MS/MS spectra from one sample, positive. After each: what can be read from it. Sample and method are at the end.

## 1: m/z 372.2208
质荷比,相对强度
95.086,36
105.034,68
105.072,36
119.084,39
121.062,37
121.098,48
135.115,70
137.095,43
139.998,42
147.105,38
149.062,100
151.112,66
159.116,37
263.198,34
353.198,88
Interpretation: Tentative composition C19H34NO4S+. A better scan would help confirm this. Elutes at 332 s.
Peak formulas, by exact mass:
  95.086 C7H11+
  105.034 C7H5O+
  105.072 C8H9+
  137.095 C9H13O+
  151.112 C10H15O+
  159.116 C12H15+

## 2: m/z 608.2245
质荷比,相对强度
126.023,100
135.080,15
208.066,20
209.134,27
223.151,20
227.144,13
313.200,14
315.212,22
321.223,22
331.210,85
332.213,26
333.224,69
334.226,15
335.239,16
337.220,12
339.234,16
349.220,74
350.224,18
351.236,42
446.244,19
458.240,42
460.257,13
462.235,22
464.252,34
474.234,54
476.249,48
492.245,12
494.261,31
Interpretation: Tentative composition C26H42NO11S2+. Elutes at 142 s.
Peak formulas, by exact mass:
  126.023 C2H8NO3S+
  135.080 C9H11O+
  208.066 C7H14NO4S+
  227.144 C16H19O+
  494.261 C22H40NO11+

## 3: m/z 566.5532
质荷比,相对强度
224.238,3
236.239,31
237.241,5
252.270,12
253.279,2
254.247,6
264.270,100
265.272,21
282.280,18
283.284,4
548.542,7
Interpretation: A weak lead: Cer 36:1;O2, C36H71NO3, [M+H]+. Elutes at 692 s.
Peak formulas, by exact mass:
  236.239 C16H30N+
  252.270 C17H34N+
  254.247 C16H32NO+
  264.270 C18H34N+
  282.280 C18H36NO+
  548.542 C36H70NO2+ (loss of H2O)

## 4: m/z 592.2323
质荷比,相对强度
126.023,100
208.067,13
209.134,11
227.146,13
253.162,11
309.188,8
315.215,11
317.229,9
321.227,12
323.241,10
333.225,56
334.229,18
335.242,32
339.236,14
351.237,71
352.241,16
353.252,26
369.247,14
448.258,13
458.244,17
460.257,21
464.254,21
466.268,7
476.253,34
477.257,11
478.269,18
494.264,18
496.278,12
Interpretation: Tentative composition C26H42NO10S2+. Elutes at 185 s.
Peak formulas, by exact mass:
  126.023 C2H8NO3S+
  208.067 C7H14NO4S+
  478.269 C22H40NO10+
  494.264 C26H40NO6S+ (loss of H2O4S)
  496.278 C26H42NO6S+ (loss of O4S)

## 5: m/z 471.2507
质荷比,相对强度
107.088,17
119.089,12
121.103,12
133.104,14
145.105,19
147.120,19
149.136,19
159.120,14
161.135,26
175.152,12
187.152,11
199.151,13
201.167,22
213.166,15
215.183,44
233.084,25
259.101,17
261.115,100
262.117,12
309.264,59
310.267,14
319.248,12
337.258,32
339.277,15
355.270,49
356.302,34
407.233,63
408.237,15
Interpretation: Tentative composition C26H40NaO4S+. This ion alone may not settle the call. Elutes at 281 s.
Peak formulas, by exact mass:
  119.089 C6H15S+
  121.103 C9H13+
  133.104 C7H17S+
  145.105 C8H17S+
  147.120 C8H19S+
  159.120 C9H19S+
  175.152 C10H23S+
  187.152 C11H23S+
  201.167 C12H25S+
  309.264 C20H37S+
  319.248 C21H35S+

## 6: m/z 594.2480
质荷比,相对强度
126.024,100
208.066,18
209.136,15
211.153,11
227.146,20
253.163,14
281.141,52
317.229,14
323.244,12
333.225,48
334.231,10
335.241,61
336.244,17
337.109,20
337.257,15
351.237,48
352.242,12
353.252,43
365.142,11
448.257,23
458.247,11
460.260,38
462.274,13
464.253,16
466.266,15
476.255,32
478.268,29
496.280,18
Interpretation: Tentative composition C26H44NO10S2+. A better scan would help confirm this. Elutes at 189 s.
Peak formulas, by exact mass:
  126.024 C2H8NO3S+
  208.066 C7H14NO4S+
  209.136 C13H21S+
  211.153 C13H23S+
  337.109 C17H21O5S+
  458.247 C19H40NO9S+
  496.280 C26H42NO6S+ (loss of H2O4S)

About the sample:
Source: Homo sapiens
Instrument: maXis
Preparation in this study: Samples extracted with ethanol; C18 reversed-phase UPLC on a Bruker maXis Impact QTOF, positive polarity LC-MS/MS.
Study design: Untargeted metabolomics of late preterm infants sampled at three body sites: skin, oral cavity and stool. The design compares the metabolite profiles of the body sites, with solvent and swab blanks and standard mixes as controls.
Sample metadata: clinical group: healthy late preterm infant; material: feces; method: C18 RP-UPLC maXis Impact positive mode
